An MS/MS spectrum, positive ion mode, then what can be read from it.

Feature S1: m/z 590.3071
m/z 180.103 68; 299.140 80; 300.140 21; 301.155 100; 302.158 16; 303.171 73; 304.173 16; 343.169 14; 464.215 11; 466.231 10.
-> C33H41N4O6+; most likely C33H40N4O6 as [M+H]+. No structure assigned. The selected precursor is its M+1 isotope peak. (p = 0.87). tR 375 s.

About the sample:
Species: Homo sapiens
MS platform: impact
Sample metadata: extract: ethanol-water (9:1); time: day 2; method: C18 reverse phase, ESI positive, Maxis Impact HD; clinical group: healthy; material: feces
Data set: Malawi Legume Study
